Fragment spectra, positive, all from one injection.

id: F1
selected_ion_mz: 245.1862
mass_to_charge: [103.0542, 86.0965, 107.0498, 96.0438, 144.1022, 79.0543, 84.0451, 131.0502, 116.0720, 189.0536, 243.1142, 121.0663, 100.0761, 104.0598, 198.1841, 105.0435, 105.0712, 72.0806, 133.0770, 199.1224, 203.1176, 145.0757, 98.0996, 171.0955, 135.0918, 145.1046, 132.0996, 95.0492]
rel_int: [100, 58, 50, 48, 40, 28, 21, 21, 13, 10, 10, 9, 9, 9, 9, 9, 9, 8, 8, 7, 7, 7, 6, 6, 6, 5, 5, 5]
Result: [M+H]+ of C12H24N2O3; a weak lead is H-Ile-Leu-OH, CCC(C)C(N)C(=O)NC(CC(C)C)C(=O)O or something close to it. Class: Carboxylic acids and derivatives. This scan alone may not settle the call. Estimated probability 0.67. Elutes at 2.8 min.
Structure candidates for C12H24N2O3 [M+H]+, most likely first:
Leucylleucine, CC(C)CC(N)C(=O)NC(CC(C)C)C(=O)O (0.30)
H-Leu-Ile-OH, CCC(C)C(NC(=O)C(N)CC(C)C)C(=O)O (0.06)
H-Ile-Leu-OH, CCC(C)C(N)C(=O)NC(CC(C)C)C(=O)O (0.04)
Isoleucylisoleucine, CCC(C)C(N)C(=O)NC(C(=O)O)C(C)CC (0.03)
none of these (0.57)
Peaks:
72.0806 C4H10N+ loss of C8H15NO3
79.0543 C6H7+ loss of C6H18N2O3
84.0451 C4H6NO+ loss of C8H19NO2
86.0965 C5H12N+ loss of C7H13NO3
95.0492 C6H7O+ loss of C6H18N2O2
96.0438 C5H6NO+ loss of C7H19NO2
100.0761 C5H10NO+ loss of C7H15NO2
103.0542 C8H7+ loss of C4H18N2O3
107.0498 C7H7O+ loss of C5H18N2O2
131.0502 C9H7O+ loss of C3H18N2O2
133.0770 C8H9N2+ loss of C4H16O3
144.1022 C7H14NO2+ loss of C5H11NO

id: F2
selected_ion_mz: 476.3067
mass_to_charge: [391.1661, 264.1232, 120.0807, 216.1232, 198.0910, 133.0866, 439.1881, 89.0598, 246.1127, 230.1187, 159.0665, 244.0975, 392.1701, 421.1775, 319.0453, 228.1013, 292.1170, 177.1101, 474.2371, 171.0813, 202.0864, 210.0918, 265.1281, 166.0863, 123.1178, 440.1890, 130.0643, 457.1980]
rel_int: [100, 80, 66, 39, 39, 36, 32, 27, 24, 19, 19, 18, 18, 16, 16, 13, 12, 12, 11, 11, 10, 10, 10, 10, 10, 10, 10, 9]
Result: Ion formula probably C20H46NO11+. Elutes at 3.3 min.

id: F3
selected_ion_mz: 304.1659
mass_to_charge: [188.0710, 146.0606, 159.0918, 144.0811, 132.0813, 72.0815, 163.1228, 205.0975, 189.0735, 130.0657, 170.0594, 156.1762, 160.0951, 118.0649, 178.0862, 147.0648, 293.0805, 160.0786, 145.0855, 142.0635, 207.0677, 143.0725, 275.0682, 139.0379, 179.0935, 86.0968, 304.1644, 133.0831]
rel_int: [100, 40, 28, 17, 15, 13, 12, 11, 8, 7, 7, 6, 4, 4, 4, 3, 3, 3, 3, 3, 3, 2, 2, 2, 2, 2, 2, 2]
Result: [M+H]+ of C16H21N3O3; a weak lead is Val-trp, CC(C)C(N)C(=O)NC(Cc1c[nH]c2ccccc12)C(=O)O or something close to it. Estimated probability 0.61. Elutes at 2.9 min.
Structure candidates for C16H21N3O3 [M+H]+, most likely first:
Val-trp, CC(C)C(N)C(=O)NC(Cc1c[nH]c2ccccc12)C(=O)O (0.61)
2-(2-aminopentanoylamino)-3-(1H-indol-3-yl)propanoic acid, CCCC(N)C(=O)NC(Cc1c[nH]c2ccccc12)C(=O)O (0.07)
tryptophylvaline, CC(C)C(NC(=O)C(N)Cc1c[nH]c2ccccc12)C(=O)O (0.04)
none of these (0.28)
Peaks:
72.0815 C4H10N+
118.0649 C8H8N+ loss of C8H14N2O3
130.0657 C9H8N+ loss of C7H14N2O3
132.0813 C9H10N+ loss of C7H12N2O3
144.0811 C10H10N+ loss of C6H12N2O3
146.0606 C9H8NO+ loss of C7H14N2O2
159.0918 C10H11N2+ loss of C6H11NO3
163.1228 C10H15N2+ loss of C6H7NO3
170.0594 C11H8NO+ loss of C5H14N2O2
188.0710 C11H10NO2+ loss of C5H12N2O
205.0975 C11H13N2O2+ loss of C5H9NO
304.1644 C16H22N3O3+ precursor

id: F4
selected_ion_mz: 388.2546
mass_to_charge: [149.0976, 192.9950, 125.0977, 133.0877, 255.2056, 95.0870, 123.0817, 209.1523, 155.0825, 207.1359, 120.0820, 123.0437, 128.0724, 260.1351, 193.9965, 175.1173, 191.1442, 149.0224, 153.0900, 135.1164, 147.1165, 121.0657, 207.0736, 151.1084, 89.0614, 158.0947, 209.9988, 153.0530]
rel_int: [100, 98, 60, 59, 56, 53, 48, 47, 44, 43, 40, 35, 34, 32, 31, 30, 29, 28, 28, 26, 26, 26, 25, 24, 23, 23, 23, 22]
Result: Low-mass fragments fit 147.1165 C11H15+, 135.1164 C10H15+, 121.0657 C8H9O+. Elutes at 3.0 min.

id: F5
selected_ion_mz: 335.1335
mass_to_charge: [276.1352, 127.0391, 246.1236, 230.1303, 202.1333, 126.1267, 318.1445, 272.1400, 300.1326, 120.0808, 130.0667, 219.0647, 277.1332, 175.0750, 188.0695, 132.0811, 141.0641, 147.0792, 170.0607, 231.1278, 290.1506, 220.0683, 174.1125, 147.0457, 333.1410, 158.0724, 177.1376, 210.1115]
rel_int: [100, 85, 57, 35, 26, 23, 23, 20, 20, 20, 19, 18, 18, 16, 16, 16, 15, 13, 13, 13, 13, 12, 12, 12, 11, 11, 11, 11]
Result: Low-mass fragments fit 132.0811 C9H10N+, 127.0391 C6H7O3+, 120.0808 C8H10N+. Elutes at 2.7 min.

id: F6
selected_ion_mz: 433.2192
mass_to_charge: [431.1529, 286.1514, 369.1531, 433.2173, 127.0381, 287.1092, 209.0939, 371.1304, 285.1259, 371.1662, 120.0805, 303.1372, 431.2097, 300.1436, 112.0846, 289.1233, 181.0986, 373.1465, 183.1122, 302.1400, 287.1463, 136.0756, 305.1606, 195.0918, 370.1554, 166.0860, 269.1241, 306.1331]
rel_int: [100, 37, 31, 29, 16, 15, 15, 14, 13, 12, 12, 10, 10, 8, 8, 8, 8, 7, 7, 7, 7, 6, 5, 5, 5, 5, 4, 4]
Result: Composition C20H29N6O5+; not identified further. This scan alone may not settle the call. Elutes at 2.9 min.

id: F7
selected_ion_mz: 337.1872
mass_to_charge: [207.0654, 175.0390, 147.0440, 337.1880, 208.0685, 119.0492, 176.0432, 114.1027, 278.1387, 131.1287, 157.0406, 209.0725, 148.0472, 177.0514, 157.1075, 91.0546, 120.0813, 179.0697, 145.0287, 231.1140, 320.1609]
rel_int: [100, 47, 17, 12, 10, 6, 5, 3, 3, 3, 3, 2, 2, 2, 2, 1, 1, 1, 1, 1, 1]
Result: [M+H]+ of C16H24N4O4; best candidate, uncertain: Sinapoylagmatine, COc1cc(C=CC(=O)NCCCCN=C(N)N)cc(OC)c1O. Estimated probability 0.66. Elutes at 3.0 min.
Structure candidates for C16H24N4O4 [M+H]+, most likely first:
Sinapoylagmatine, COc1cc(C=CC(=O)NCCCCN=C(N)N)cc(OC)c1O (0.66)
none of these (0.34)
Peaks:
119.0492 C8H7O+
147.0440 C9H7O2+ loss of C7H18N4O2
175.0390 C10H7O3+ loss of C6H18N4O
207.0654 C11H11O4+ loss of C5H14N4
337.1880 C16H25N4O4+ precursor

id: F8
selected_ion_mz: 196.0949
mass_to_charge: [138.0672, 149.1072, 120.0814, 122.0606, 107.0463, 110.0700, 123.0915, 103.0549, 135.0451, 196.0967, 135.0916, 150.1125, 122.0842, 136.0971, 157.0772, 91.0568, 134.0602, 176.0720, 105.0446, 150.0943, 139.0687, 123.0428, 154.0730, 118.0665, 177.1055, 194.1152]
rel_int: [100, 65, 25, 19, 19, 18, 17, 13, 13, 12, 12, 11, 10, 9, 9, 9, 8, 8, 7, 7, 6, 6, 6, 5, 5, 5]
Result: Low-mass fragments fit 123.0915 C7H11N2+, 122.0606 C7H8NO+. Elutes at 3.0 min.

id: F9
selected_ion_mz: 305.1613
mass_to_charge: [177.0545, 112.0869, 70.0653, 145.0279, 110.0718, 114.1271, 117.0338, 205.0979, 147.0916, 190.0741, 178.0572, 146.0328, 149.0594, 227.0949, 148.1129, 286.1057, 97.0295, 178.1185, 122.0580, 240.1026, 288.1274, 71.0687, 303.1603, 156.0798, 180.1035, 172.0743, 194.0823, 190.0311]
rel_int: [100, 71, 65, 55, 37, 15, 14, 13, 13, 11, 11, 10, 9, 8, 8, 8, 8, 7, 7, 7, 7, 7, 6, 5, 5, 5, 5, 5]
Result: Ion C15H21N4O3+, likely [M+H]+ of C15H20N4O3; structure open. Class: Cinnamic acids and derivatives. Estimated probability 0.75. Elutes at 3.2 min.
Structure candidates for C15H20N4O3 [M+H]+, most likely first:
COc1cc(C=CC(=O)NC2CCCN2C(=N)N)ccc1O (in silico) (0.17)
COc1ccc(C=CC(=O)NC2CCCN2C(=N)N)cc1O (0.06)
none of these (0.77)
Peaks:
70.0653 C4H8N+
97.0295 C5H5O2+
110.0718 C5H8N3+ loss of C10H13NO3
112.0869 C5H10N3+ loss of C10H11NO3
114.1271 C7H16N+ loss of C8H5N3O3
117.0338 C8H5O+ loss of C7H16N4O2
145.0279 C9H5O2+ loss of C6H16N4O
147.0916 C9H11N2+ loss of C6H10N2O3
148.1129 C10H14N+ loss of C5H7N3O3
149.0594 C9H9O2+ loss of C6H12N4O
177.0545 C10H9O3+ loss of C5H12N4
178.1185 C6H16N3O3+ loss of C9H5N
190.0741 C10H10N2O2+•
194.0823 C10H12NO3+ loss of C5H9N3
205.0979 C11H13N2O2+ loss of C4H8N2O

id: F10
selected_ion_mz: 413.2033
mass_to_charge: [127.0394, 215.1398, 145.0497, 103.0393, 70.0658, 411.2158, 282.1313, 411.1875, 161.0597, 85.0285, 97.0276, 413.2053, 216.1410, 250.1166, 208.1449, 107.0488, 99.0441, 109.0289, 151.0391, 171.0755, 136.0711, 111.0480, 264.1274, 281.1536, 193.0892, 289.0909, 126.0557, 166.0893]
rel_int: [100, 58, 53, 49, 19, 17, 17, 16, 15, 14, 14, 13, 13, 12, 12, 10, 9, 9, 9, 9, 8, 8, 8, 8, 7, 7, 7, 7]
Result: Low-mass fragments fit 127.0394 C6H7O3+, 126.0557 C6H8NO2+, 109.0289 C6H5O2+, 103.0393 C4H7O3+, 85.0285 C4H5O2+, 70.0658 C4H8N+. Tentative formulas, best first: C18H29N4O7+ (score 0.13, explains 88%). Elutes at 2.7 min.

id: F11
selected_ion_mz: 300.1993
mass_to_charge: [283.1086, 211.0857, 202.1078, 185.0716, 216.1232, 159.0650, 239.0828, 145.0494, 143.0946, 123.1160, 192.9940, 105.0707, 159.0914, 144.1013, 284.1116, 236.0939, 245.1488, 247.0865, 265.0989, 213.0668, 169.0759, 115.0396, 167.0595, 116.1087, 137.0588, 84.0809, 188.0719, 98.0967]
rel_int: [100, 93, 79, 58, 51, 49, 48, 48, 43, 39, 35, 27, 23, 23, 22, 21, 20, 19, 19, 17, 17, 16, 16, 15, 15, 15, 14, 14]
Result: Low-mass fragments fit 98.0967 C6H12N+, 84.0809 C5H10N+. Elutes at 3.0 min.

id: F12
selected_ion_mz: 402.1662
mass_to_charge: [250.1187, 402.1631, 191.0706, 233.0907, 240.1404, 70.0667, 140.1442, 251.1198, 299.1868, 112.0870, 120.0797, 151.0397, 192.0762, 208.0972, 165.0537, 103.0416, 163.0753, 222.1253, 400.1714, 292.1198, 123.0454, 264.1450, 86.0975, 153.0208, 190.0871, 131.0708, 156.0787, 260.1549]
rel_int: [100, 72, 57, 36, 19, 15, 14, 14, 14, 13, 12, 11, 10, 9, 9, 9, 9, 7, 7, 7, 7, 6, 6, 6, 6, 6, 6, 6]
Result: Low-mass fragments fit 140.1442 C9H18N+, 131.0708 C6H11O3+, 112.0870 C5H10N3+. Elutes at 3.1 min.

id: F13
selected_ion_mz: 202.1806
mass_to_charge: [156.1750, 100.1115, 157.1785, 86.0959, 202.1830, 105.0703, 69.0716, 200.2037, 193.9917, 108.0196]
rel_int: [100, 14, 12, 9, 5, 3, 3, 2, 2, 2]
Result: Ion C11H24NO2+, likely [M+H]+ of C11H23NO2; structure open. Estimated probability 0.84. Elutes at 3.0 min.
Peaks:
86.0959 C5H12N+ loss of C6H12O2
100.1115 C6H14N+ loss of C5H10O2
156.1750 C10H22N+ loss of CH2O2

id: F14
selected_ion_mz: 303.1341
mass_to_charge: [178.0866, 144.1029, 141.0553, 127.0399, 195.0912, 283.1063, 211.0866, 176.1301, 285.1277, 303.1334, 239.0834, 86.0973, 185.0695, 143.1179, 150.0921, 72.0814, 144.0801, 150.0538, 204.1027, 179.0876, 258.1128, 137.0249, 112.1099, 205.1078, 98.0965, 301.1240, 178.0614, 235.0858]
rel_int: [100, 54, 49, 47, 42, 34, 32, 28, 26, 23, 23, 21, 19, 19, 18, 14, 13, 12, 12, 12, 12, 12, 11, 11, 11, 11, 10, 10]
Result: Ion formula probably C16H19N2O4+. Estimated probability 0.76. Elutes at 2.8 min.
Peaks:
72.0814 C4H10N+
86.0973 C5H12N+
98.0965 C6H12N+
127.0399 C6H7O3+ loss of C10H12N2O
141.0553 C7H9O3+ loss of C9H10N2O
144.0801 C10H10N+ loss of C6H9NO4
144.1029 C7H14NO2+ loss of C9H5NO2
150.0921 C9H12NO+ loss of C7H7NO3
176.1301 C11H16N2+•
178.0866 C10H12NO2+ loss of C6H7NO2
195.0912 C13H11N2+ loss of C3H8O4
204.1027 C12H14NO2+ loss of C4H5NO2
211.0866 C13H11N2O+ loss of C3H8O3
235.0858 C15H11N2O+ loss of CH8O3
258.1128 C15H16NO3+ loss of CH3NO
303.1334 C16H19N2O4+ precursor

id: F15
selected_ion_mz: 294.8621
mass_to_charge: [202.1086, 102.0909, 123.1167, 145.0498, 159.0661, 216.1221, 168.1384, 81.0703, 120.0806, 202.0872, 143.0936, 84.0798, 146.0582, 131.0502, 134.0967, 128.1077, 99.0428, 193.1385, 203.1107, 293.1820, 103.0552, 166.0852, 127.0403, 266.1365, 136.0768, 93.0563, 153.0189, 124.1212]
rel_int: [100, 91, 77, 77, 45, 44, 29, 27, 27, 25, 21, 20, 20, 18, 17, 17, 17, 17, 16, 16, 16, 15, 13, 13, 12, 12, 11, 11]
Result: Low-mass fragments fit 81.0703 C6H9+. Elutes at 3.4 min.

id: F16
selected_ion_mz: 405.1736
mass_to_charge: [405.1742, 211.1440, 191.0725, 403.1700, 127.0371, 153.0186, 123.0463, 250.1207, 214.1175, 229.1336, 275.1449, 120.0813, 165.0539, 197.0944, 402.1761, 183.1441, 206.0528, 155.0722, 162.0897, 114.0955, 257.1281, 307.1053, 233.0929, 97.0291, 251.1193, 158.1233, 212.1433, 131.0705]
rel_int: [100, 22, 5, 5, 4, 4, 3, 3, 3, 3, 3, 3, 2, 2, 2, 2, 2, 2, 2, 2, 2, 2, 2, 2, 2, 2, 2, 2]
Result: Low-mass fragments fit 131.0705 C6H11O3+, 120.0813 C8H10N+, 97.0291 C5H5O2+. Elutes at 3.1 min.

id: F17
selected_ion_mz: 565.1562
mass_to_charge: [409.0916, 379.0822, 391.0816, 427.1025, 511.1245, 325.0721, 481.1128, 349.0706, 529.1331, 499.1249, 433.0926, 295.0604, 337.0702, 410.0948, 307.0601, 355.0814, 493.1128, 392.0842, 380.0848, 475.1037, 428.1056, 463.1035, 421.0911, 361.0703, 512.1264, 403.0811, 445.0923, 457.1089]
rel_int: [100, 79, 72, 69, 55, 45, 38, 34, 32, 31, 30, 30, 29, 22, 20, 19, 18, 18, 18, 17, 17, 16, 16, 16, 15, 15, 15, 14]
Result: Composition C26H29O14+; not identified further. Estimated probability 1.00. Elutes at 3.3 min.
Peaks:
295.0604 C17H11O5+
307.0601 C18H11O5+
325.0721 C18H13O6+
337.0702 C19H13O6+
355.0814 C19H15O7+
403.0811 C23H15O7+ loss of C3H14O7
421.0911 C23H17O8+ loss of C3H12O6
427.1025 C22H19O9+ loss of C4H10O5
433.0926 C24H17O8+ loss of C2H12O6
445.0923 C25H17O8+ loss of CH12O6
463.1035 C25H19O9+ loss of CH10O5
475.1037 C26H19O9+ loss of H10O5
481.1128 C25H21O10+ loss of CH8O4
493.1128 C26H21O10+ loss of H8O4
499.1249 C25H23O11+ loss of CH6O3
511.1245 C26H23O11+ loss of 3 H2O
529.1331 C26H25O12+ loss of 2 H2O

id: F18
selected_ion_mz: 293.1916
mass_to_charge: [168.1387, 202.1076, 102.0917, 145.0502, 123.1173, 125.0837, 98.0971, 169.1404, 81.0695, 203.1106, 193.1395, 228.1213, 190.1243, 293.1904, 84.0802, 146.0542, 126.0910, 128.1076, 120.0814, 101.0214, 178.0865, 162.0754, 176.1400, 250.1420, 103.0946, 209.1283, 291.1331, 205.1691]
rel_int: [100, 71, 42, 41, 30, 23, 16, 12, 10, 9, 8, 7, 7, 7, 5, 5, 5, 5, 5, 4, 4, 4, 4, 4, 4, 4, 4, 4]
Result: Low-mass fragments fit 123.1173 C9H15+, 102.0917 C5H12NO+, 98.0971 C6H12N+, 84.0802 C5H10N+, 81.0695 C6H9+. Elutes at 2.9 min.

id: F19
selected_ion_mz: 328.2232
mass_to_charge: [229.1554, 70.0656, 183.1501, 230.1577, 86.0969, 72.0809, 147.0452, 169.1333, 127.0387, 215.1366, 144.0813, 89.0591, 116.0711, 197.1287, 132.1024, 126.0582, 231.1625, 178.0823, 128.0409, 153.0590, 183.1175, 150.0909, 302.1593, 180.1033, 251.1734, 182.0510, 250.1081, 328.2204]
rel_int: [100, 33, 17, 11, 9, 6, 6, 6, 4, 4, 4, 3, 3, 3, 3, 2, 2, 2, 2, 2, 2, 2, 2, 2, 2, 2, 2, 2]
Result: [M+H]+ of C16H29N3O4; a weak lead is Diprotin B, CC(C)CC(NC(=O)C1CCCN1C(=O)C(N)C(C)C)C(=O)O or something close to it. Estimated probability 0.52. Elutes at 2.9 min.
Structure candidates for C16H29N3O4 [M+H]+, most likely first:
Diprotin B, CC(C)CC(NC(=O)C1CCCN1C(=O)C(N)C(C)C)C(=O)O (0.30)
CCC(C)C(NC(=O)C1CCCN1C(=O)C(N)C(C)C)C(=O)O (0.11)
none of these (0.59)
Peaks:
70.0656 C4H8N+
72.0809 C4H10N+
86.0969 C5H12N+
147.0452 C9H7O2+ loss of C7H23N3O2
169.1333 C9H17N2O+ loss of C7H13NO3
183.1501 C10H19N2O+ loss of C6H11NO3
229.1554 C11H21N2O3+ loss of C5H9NO
328.2204 C16H30N3O4+ precursor

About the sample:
Source given for the study: food metagenome
Acquired on: maXis
Preparation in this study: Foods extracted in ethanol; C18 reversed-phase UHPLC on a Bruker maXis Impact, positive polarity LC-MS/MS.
Study design: Untargeted LC-MS/MS metabolomics of simple and complex foods extracted in ethanol, part of a global food survey (plate 1). Samples were run at different dilutions alongside solvent blanks and standard mixes.
Extract: ethanol
Dose: 1x dilution
Material: food
Method: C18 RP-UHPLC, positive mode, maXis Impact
Data set: FOOD Project - Plate 1
Tags: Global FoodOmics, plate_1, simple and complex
